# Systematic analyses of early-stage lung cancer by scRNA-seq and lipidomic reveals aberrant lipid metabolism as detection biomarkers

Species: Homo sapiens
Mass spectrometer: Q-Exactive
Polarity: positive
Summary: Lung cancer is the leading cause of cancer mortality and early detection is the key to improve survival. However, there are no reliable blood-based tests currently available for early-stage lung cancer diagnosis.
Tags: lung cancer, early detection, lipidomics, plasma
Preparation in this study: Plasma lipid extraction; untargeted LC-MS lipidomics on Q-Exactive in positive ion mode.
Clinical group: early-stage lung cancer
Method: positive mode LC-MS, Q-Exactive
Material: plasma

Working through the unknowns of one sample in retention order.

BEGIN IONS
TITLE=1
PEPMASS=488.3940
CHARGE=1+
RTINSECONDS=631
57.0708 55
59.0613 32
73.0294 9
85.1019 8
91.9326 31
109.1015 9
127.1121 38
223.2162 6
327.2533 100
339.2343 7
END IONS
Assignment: Ion formula probably C27H54NO6+.

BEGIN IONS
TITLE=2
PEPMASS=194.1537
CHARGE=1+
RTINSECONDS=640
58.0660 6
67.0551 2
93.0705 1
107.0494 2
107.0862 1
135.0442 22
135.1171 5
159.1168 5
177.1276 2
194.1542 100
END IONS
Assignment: Mass differences fit H2O + NH3 to 159.1168. Likely formula C12H19NO ([M+H]+, ion C12H20NO+).

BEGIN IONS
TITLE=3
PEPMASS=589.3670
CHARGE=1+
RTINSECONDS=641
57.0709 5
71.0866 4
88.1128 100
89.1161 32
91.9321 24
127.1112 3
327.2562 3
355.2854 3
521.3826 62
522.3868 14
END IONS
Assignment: By mass alone: 88.1128 C5H14N+, 57.0709 C4H9+. Formula: undetermined. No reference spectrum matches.

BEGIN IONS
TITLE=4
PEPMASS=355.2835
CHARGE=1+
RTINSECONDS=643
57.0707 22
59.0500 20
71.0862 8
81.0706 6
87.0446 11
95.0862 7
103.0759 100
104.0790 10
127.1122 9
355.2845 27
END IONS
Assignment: Ion formula C21H39O4+; adduct and structure open. A better scan would help confirm this. Confidence 0.93.

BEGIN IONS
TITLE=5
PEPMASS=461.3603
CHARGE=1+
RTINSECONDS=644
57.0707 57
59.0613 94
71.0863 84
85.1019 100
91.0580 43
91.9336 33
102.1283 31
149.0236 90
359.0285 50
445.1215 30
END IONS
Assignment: Likely formula C29H48O4 ([M+H]+, ion C29H49O4+). Much of the strong signal is not assigned to this ion.

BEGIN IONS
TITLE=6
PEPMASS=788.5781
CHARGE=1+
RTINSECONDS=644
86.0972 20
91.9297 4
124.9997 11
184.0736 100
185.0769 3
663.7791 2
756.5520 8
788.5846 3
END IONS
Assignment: Ion formula probably C43H83NO9P+.

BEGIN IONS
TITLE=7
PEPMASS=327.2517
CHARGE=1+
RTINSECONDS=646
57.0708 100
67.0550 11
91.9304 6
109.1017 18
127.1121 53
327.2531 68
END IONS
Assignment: Ion formula probably C19H35O4+.

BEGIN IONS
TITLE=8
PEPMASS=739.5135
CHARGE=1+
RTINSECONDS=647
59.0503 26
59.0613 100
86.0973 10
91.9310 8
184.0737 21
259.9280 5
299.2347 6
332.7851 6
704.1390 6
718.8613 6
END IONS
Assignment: Probably SM 34:2;O2, C39H77N2O6P, as [M+K]+. Another ion of the same compound would help confirm this. Confidence 0.77.

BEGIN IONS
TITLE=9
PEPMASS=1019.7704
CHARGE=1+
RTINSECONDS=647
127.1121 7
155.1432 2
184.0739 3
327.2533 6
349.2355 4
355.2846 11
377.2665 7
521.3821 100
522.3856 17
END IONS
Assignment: Ion formula C58H108NaO12+; adduct and structure open. Much of the strong signal is not assigned to this ion.

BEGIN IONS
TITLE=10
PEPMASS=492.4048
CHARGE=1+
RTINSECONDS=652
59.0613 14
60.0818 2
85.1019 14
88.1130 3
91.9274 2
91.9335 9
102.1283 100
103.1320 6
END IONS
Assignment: Ion formula probably C30H54NO4+. Confidence 0.65.

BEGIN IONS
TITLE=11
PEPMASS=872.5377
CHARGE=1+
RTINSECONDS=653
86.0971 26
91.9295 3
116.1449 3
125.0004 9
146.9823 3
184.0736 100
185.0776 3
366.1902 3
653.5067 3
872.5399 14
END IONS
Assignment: Ion formula probably C47H80NNaO10P+. Another ion of the same compound would help confirm this. Confidence 0.71.

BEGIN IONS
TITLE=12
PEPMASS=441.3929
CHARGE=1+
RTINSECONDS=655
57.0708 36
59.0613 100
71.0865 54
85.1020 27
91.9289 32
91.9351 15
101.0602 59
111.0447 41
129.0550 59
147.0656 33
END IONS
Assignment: Likely formula C27H52O4 ([M+H]+, ion C27H53O4+). Likely class: Fatty Acyls. Confidence 0.89.
Possible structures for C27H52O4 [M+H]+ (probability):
  CCCCCCCCCCCCCOC(=O)CCCCC(=O)OCCCCCCCC (in silico): 0.14
  something else: 0.86

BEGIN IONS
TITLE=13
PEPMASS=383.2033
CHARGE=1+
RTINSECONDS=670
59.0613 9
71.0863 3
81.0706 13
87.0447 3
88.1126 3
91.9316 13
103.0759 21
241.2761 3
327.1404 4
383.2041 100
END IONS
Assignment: Mass differences fit C4H8 to 327.1404. [M+Na]+ of C18H32O7, probably Tributyl citrate, CCCCOC(=O)CC(O)(CC(=O)OCCCC)C(=O)OCCCC. Likely class: Carboxylic acids and derivatives. Another ion of the same compound would help confirm this. Confidence 0.75.

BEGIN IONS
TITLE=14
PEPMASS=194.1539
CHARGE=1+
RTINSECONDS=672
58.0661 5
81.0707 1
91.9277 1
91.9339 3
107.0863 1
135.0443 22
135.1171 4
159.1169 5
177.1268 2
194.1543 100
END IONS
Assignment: Mass differences fit H2O + NH3 to 159.1169. Likely formula C12H19NO ([M+H]+, ion C12H20NO+).

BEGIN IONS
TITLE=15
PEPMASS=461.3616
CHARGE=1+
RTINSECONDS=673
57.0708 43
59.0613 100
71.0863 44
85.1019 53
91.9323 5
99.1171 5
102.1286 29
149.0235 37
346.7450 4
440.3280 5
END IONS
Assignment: Ion formula C29H49O4+; adduct and structure open. A better scan would help confirm this. Confidence 0.94.

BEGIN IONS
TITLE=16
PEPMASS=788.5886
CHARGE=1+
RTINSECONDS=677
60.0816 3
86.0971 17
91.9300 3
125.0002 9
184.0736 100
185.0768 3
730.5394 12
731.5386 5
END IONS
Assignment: Ion formula probably C42H83N3O8P+. Confidence 0.67.

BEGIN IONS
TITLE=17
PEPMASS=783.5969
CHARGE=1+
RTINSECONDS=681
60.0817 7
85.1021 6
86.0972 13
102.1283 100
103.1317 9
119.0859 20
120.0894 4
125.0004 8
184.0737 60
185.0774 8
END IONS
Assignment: By mass alone: 119.0859 C9H11+, 102.1283 C6H16N+, 86.0972 C5H12N+, 85.1021 C6H13+, 60.0817 C3H10N+. Formula: undetermined. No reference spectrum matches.

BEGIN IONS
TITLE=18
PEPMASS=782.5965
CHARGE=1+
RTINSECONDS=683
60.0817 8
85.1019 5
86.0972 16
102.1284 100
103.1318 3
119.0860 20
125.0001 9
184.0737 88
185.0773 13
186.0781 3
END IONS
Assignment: By mass alone: 119.0860 C9H11+, 102.1284 C6H16N+, 86.0972 C5H12N+, 85.1019 C6H13+, 60.0817 C3H10N+. Formula: undetermined. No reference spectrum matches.

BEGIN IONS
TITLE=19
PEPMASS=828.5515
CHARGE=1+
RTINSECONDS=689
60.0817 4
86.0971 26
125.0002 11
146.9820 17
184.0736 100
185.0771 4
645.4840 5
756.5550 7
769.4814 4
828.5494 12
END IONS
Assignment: Ion formula probably C46H80NNaO8P+. Likely class: Glycerophospholipids. Confidence 0.85.

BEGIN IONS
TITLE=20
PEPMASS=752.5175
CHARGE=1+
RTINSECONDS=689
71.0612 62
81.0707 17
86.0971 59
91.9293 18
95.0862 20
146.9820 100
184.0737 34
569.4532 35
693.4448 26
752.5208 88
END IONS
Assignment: Mass differences fit C3H9N to 693.4448. Ion formula probably C40H76NNaO8P+. Confidence 0.57.

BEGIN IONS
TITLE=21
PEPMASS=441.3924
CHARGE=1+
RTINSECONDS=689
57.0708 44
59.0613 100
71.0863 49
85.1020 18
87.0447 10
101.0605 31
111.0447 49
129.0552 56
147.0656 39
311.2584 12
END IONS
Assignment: Likely formula C27H52O4 ([M+H]+, ion C27H53O4+). Confidence 0.89.
Possible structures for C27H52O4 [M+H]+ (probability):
  CCCCCCCCCCCCCOC(=O)CCCCC(=O)OCCCCCCCC (in silico): 0.14
  something else: 0.86

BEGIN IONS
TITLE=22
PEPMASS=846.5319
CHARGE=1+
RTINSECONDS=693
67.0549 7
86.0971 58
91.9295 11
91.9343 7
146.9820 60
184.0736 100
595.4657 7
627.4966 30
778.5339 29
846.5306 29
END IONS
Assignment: By mass alone: 86.0971 C5H12N+, 67.0549 C5H7+. Formula: undetermined. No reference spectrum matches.

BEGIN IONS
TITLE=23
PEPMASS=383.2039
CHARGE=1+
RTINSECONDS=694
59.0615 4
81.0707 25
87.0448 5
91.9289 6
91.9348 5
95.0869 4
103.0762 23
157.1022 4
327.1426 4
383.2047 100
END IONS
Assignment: Mass differences fit C4H8 to 327.1426. [M+Na]+ of C18H32O7, probably Tributyl citrate, CCCCOC(=O)CC(O)(CC(=O)OCCCC)C(=O)OCCCC. A better scan would help confirm this. Confidence 0.73.
Possible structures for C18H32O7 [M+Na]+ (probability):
  Tributyl citrate, CCCCOC(=O)CC(O)(CC(=O)OCCCC)C(=O)OCCCC: 0.73
  something else: 0.27

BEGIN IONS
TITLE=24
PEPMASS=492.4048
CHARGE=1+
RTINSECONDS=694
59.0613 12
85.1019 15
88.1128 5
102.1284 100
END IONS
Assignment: Ion formula probably C30H54NO4+. Confidence 0.81.

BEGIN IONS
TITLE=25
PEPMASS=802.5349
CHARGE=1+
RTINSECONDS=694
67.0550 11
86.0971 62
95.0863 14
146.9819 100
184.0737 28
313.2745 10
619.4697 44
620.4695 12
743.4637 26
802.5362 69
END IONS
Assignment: Mass differences fit C3H9N to 743.4637. Ion formula C44H78NNaO8P+; adduct and structure open. Confidence 0.97.

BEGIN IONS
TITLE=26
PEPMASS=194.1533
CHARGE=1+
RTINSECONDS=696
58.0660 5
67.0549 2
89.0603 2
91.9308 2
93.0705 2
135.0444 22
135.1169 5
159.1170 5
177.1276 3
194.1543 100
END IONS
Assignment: Mass differences fit NH3 to 177.1276, H2O + NH3 to 159.1170. Likely formula C12H19NO ([M+H]+, ion C12H20NO+).

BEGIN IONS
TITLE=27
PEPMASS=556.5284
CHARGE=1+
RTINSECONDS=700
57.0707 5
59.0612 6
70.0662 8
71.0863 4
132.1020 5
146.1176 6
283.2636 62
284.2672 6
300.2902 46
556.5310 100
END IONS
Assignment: Ion formula probably C34H70NO4+. Confidence 0.88.

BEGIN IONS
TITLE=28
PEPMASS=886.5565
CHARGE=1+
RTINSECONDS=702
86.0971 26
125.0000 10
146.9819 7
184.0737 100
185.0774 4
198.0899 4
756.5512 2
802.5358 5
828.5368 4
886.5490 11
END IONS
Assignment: Ion formula probably C48H82NNaO10P+. Another ion of the same compound would help confirm this. Confidence 0.62.

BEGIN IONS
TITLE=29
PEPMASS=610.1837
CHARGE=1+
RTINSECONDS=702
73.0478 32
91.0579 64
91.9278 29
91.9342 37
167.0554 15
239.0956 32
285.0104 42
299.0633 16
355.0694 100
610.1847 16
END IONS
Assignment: Likely siloxane background ion. Confidence 0.95.

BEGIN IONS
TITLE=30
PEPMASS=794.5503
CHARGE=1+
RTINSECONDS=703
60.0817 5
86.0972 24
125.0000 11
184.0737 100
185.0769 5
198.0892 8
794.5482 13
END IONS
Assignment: By mass alone: 86.0972 C5H12N+, 60.0817 C3H10N+. Formula: undetermined. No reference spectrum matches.

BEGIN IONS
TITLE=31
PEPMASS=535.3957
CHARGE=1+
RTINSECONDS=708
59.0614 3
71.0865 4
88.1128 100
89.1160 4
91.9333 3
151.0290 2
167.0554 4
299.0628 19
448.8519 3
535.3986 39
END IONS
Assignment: Ion formula C30H56NaO6+; adduct and structure open. A better scan would help confirm this. Much of the strong signal is not assigned to this ion.

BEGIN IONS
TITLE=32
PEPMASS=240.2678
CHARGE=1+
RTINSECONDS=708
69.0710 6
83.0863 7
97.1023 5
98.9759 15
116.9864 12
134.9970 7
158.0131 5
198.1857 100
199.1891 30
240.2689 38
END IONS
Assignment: By mass alone: 97.1023 C7H13+, 83.0863 C6H11+, 69.0710 C5H9+. Formula: undetermined. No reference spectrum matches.

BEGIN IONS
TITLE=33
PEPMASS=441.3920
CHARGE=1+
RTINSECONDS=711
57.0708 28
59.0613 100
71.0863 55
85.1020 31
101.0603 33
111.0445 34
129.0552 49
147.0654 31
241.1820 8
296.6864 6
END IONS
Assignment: Likely formula C27H52O4 ([M+H]+, ion C27H53O4+). Confidence 0.90.
Possible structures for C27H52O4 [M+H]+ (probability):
  CCCCCCCCCCCCCOC(=O)CCCCC(=O)OCCCCCCCC (in silico): 0.14
  something else: 0.86

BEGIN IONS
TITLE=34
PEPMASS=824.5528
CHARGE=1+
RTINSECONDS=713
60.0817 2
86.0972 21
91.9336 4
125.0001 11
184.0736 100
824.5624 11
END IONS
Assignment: Ion formula probably C44H84KNO8P+. Another ion of the same compound would help confirm this. Confidence 0.52.
